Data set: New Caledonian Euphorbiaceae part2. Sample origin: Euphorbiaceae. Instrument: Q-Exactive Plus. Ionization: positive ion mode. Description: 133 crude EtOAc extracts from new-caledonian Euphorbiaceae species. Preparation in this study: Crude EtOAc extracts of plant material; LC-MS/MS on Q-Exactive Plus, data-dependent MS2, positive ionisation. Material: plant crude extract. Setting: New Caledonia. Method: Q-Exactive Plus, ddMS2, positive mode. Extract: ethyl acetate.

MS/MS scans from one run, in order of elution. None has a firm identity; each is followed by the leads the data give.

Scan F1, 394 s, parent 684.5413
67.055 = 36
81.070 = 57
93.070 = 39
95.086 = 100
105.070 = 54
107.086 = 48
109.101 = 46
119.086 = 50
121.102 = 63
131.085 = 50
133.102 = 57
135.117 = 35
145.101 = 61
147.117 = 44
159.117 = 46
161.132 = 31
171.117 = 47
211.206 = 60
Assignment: Small ions: 171.117 C13H15+, 161.132 C12H17+, 159.117 C12H15+, 147.117 C11H15+, 145.101 C11H13+, 135.117 C10H15+, 133.102 C10H13+, 131.085 C10H11+, 121.102 C9H13+, 119.086 C9H11+, 109.101 C8H13+, 107.086 C8H11+, 105.070 C8H9+, 95.086 C7H11+, 93.070 C7H9+, 81.070 C6H9+, 67.055 C5H7+. Formula: undetermined. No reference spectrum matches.

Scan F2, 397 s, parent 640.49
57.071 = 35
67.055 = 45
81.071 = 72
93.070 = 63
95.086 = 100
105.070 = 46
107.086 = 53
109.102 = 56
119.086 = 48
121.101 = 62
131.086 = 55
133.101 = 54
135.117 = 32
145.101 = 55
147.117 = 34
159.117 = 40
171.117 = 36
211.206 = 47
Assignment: Small ions: 171.117 C13H15+, 159.117 C12H15+, 147.117 C11H15+, 145.101 C11H13+, 135.117 C10H15+, 133.101 C10H13+, 131.086 C10H11+, 121.101 C9H13+, 119.086 C9H11+, 109.102 C8H13+, 107.086 C8H11+, 105.070 C8H9+, 95.086 C7H11+, 93.070 C7H9+, 81.071 C6H9+, 67.055 C5H7+. Formula: undetermined. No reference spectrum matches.

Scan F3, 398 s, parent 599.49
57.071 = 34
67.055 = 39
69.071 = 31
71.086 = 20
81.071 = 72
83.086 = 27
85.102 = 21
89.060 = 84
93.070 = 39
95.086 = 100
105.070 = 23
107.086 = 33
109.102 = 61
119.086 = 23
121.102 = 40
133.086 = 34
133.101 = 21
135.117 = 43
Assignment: Small ions: 135.117 C10H15+, 133.101 C10H13+, 133.086 C6H13O3+, 121.102 C9H13+, 119.086 C9H11+, 109.102 C8H13+, 107.086 C8H11+, 105.070 C8H9+, 95.086 C7H11+, 93.070 C7H9+, 89.060 C4H9O2+, 85.102 C6H13+, 83.086 C6H11+, 81.071 C6H9+, 69.071 C5H9+. Commonly read as 133.086 (polyethylene glycol unit), 89.060 (polyethylene glycol unit), though other structures fit. Formula: undetermined. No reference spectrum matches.

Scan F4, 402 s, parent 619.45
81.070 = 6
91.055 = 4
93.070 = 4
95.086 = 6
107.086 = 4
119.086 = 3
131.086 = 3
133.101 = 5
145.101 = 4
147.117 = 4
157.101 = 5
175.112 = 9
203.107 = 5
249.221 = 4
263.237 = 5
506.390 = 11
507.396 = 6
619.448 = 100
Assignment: Small ions: 157.101 C12H13+, 147.117 C11H15+, 133.101 C10H13+, 131.086 C10H11+, 119.086 C9H11+, 107.086 C8H11+, 95.086 C7H11+, 93.070 C7H9+, 91.055 C7H7+, 81.070 C6H9+. Commonly read as 91.055 (benzyl or tropylium), though other structures fit. Formula: undetermined. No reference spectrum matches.

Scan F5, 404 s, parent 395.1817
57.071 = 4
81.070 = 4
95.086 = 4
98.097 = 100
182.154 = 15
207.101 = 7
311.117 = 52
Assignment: Small ions: 98.097 C6H12N+. Formula: undetermined. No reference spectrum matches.

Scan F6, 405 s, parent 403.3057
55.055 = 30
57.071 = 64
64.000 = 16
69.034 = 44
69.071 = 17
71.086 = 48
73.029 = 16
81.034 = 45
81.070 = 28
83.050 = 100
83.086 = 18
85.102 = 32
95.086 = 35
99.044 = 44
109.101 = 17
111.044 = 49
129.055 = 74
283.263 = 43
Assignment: Small ions: 129.055 C6H9O3+, 111.044 C6H7O2+, 109.101 C8H13+, 99.044 C5H7O2+, 95.086 C7H11+, 85.102 C6H13+, 83.086 C6H11+, 83.050 C5H7O+, 81.070 C6H9+, 81.034 C5H5O+, 73.029 C3H5O2+, 71.086 C5H11+, 69.071 C5H9+, 69.034 C4H5O+. Formula: undetermined. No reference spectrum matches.

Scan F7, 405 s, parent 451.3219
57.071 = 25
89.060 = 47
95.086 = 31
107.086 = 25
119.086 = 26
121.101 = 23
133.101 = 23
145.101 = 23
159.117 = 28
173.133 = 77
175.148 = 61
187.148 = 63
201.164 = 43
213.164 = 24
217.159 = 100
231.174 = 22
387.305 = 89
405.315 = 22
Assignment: Small ions: 173.133 C13H17+, 159.117 C12H15+, 145.101 C11H13+, 133.101 C10H13+, 121.101 C9H13+, 119.086 C9H11+, 107.086 C8H11+, 95.086 C7H11+, 89.060 C4H9O2+. Commonly read as 89.060 (polyethylene glycol unit), though other structures fit. Formula: undetermined. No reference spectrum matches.

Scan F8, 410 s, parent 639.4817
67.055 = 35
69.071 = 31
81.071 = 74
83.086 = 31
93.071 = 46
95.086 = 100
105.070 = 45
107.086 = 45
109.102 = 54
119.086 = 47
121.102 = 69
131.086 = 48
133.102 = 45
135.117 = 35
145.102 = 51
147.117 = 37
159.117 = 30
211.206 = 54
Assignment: Small ions: 159.117 C12H15+, 147.117 C11H15+, 145.102 C11H13+, 135.117 C10H15+, 133.102 C10H13+, 131.086 C10H11+, 121.102 C9H13+, 119.086 C9H11+, 109.102 C8H13+, 107.086 C8H11+, 105.070 C8H9+, 95.086 C7H11+. Formula: undetermined. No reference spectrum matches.

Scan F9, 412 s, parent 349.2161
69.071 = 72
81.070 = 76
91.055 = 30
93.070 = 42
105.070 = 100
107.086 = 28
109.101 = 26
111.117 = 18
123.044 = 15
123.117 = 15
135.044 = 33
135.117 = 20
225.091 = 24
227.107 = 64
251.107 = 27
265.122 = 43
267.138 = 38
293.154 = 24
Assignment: Small ions: 135.117 C10H15+, 123.117 C9H15+, 123.044 C7H7O2+, 111.117 C8H15+, 109.101 C8H13+, 107.086 C8H11+, 105.070 C8H9+, 93.070 C7H9+, 91.055 C7H7+, 81.070 C6H9+, 69.071 C5H9+. Commonly read as 91.055 (benzyl or tropylium), though other structures fit. Formula: undetermined. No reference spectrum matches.

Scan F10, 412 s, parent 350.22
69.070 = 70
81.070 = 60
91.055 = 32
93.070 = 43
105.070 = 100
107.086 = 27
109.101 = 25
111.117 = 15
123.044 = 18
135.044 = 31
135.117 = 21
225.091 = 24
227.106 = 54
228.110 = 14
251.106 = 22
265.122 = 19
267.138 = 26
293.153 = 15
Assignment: Best ion formula, uncertain: C24H29O2+. What was isolated is the M+1 isotope of that ion.

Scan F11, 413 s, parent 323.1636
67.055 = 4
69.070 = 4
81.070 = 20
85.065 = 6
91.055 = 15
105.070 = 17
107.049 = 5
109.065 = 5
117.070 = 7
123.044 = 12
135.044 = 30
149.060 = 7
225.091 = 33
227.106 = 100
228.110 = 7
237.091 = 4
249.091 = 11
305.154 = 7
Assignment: Small ions: 123.044 C7H7O2+, 117.070 C9H9+, 105.070 C8H9+, 91.055 C7H7+, 85.065 C5H9O+, 81.070 C6H9+. Commonly read as 91.055 (benzyl or tropylium), though other structures fit. Formula: undetermined. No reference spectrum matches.

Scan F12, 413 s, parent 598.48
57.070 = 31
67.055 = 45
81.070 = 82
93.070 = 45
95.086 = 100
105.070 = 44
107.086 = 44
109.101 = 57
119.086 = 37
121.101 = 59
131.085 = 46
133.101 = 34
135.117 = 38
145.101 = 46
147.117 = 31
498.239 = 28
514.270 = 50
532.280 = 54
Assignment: Small ions: 147.117 C11H15+, 145.101 C11H13+, 135.117 C10H15+, 133.101 C10H13+, 131.085 C10H11+, 121.101 C9H13+, 119.086 C9H11+, 109.101 C8H13+, 107.086 C8H11+, 105.070 C8H9+, 95.086 C7H11+, 93.070 C7H9+, 81.070 C6H9+, 67.055 C5H7+, 57.070 C4H9+. Formula: undetermined. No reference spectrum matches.

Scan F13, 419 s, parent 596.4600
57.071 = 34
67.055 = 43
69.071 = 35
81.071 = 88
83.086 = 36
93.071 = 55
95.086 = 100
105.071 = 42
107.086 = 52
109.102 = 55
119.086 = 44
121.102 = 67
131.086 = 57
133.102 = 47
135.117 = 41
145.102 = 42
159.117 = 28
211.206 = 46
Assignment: Small ions: 159.117 C12H15+, 145.102 C11H13+, 135.117 C10H15+, 133.102 C10H13+, 131.086 C10H11+, 121.102 C9H13+, 119.086 C9H11+, 109.102 C8H13+, 107.086 C8H11+, 105.071 C8H9+. Formula: undetermined. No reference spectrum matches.

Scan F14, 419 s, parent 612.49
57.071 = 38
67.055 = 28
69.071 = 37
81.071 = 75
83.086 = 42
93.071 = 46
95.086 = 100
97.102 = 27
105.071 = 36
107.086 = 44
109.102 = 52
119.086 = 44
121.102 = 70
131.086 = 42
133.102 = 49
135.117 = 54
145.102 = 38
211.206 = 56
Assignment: Small ions: 145.102 C11H13+, 135.117 C10H15+, 131.086 C10H11+, 121.102 C9H13+, 119.086 C9H11+, 109.102 C8H13+, 105.071 C8H9+, 97.102 C7H13+, 95.086 C7H11+, 83.086 C6H11+, 69.071 C5H9+. Formula: undetermined. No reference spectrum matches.

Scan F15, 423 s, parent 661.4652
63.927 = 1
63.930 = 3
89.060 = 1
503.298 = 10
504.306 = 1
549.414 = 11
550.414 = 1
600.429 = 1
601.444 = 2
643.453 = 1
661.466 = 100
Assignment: Formula: undetermined. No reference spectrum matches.

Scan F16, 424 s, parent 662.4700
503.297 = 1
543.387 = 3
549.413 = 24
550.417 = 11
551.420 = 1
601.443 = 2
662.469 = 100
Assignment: Best ion formula, uncertain: C37H66NaO8+. What was isolated is the M+1 isotope of that ion.

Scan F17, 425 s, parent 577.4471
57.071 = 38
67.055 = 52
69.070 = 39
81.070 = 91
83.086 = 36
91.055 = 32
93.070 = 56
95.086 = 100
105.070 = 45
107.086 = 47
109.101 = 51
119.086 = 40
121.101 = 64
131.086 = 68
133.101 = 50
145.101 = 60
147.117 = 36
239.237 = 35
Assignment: Small ions: 147.117 C11H15+, 145.101 C11H13+, 133.101 C10H13+, 131.086 C10H11+, 121.101 C9H13+, 119.086 C9H11+, 109.101 C8H13+, 107.086 C8H11+, 105.070 C8H9+, 95.086 C7H11+, 93.070 C7H9+, 91.055 C7H7+, 83.086 C6H11+, 81.070 C6H9+, 69.070 C5H9+, 67.055 C5H7+, 57.071 C4H9+. Commonly read as 91.055 (benzyl or tropylium), though other structures fit. Formula: undetermined. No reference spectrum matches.

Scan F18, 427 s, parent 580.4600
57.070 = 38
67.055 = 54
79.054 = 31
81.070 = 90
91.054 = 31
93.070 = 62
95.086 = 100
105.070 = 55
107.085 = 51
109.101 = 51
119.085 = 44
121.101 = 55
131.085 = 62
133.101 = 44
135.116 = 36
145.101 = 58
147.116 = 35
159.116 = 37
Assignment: Small ions: 121.101 C9H13+, 119.085 C9H11+, 109.101 C8H13+, 107.085 C8H11+, 105.070 C8H9+, 95.086 C7H11+, 93.070 C7H9+, 91.054 C7H7+, 81.070 C6H9+, 79.054 C6H7+, 67.055 C5H7+, 57.070 C4H9+. Commonly read as 91.054 (benzyl or tropylium), though other structures fit. Formula: undetermined. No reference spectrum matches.

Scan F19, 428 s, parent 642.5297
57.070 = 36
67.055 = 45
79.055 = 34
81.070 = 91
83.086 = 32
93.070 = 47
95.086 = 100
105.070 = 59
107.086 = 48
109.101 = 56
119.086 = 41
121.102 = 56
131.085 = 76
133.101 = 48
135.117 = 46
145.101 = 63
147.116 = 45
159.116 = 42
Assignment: Small ions: 145.101 C11H13+, 135.117 C10H15+, 133.101 C10H13+, 131.085 C10H11+, 121.102 C9H13+, 119.086 C9H11+, 109.101 C8H13+, 107.086 C8H11+, 105.070 C8H9+, 95.086 C7H11+, 93.070 C7H9+, 83.086 C6H11+, 81.070 C6H9+, 79.055 C6H7+, 67.055 C5H7+, 57.070 C4H9+. Formula: undetermined. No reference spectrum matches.

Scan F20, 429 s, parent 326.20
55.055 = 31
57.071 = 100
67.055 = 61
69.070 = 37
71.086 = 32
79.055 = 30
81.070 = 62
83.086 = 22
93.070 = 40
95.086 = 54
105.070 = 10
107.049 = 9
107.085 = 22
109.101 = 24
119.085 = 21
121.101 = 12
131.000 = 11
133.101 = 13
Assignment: Small ions: 133.101 C10H13+, 121.101 C9H13+, 119.085 C9H11+, 109.101 C8H13+, 107.085 C8H11+, 105.070 C8H9+, 95.086 C7H11+, 93.070 C7H9+, 83.086 C6H11+, 81.070 C6H9+, 79.055 C6H7+, 71.086 C5H11+, 69.070 C5H9+, 67.055 C5H7+, 57.071 C4H9+, 55.055 C4H7+. Formula: undetermined. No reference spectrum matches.

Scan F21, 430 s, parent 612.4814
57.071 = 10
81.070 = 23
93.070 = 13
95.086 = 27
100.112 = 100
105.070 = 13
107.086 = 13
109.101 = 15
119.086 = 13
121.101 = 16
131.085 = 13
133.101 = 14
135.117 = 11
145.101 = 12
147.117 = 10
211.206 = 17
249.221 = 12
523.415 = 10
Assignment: Small ions: 147.117 C11H15+, 145.101 C11H13+, 135.117 C10H15+, 133.101 C10H13+, 131.085 C10H11+, 121.101 C9H13+, 119.086 C9H11+, 109.101 C8H13+, 107.086 C8H11+, 105.070 C8H9+, 100.112 C6H14N+, 95.086 C7H11+, 93.070 C7H9+, 81.070 C6H9+, 57.071 C4H9+. Formula: undetermined. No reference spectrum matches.

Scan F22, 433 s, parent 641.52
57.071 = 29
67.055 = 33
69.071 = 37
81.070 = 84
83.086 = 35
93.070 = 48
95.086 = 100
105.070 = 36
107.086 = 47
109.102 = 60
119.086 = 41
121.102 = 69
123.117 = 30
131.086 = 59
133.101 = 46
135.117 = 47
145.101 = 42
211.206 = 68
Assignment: Small ions: 145.101 C11H13+, 135.117 C10H15+, 133.101 C10H13+, 131.086 C10H11+, 123.117 C9H15+, 121.102 C9H13+, 119.086 C9H11+, 109.102 C8H13+, 107.086 C8H11+, 105.070 C8H9+, 95.086 C7H11+, 93.070 C7H9+, 83.086 C6H11+, 81.070 C6H9+, 69.071 C5H9+, 67.055 C5H7+. Formula: undetermined. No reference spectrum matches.

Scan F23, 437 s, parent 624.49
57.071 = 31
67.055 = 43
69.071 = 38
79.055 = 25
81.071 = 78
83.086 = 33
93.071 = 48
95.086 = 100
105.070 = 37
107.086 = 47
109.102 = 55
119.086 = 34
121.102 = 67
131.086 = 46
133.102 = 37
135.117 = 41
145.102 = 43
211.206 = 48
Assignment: Best ion formula, uncertain: C37H67O7+. What was isolated is the M+1 isotope of that ion.

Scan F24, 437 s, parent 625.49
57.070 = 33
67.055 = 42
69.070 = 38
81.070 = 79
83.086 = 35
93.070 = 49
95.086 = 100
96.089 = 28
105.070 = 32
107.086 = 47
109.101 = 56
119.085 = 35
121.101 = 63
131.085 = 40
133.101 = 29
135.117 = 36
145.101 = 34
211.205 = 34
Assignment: Small ions: 145.101 C11H13+, 135.117 C10H15+, 133.101 C10H13+, 131.085 C10H11+, 121.101 C9H13+, 119.085 C9H11+, 109.101 C8H13+, 107.086 C8H11+, 105.070 C8H9+, 95.086 C7H11+, 93.070 C7H9+, 83.086 C6H11+, 81.070 C6H9+, 69.070 C5H9+, 67.055 C5H7+, 57.070 C4H9+. Formula: undetermined. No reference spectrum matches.

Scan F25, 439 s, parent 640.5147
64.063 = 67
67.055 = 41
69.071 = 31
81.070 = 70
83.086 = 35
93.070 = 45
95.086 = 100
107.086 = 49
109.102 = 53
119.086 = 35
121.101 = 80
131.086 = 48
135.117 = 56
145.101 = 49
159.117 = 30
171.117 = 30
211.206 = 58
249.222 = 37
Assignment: Small ions: 171.117 C13H15+, 159.117 C12H15+, 145.101 C11H13+, 135.117 C10H15+, 131.086 C10H11+, 121.101 C9H13+, 119.086 C9H11+, 109.102 C8H13+, 107.086 C8H11+, 95.086 C7H11+, 93.070 C7H9+, 83.086 C6H11+, 81.070 C6H9+, 69.071 C5H9+, 67.055 C5H7+. Formula: undetermined. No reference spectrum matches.
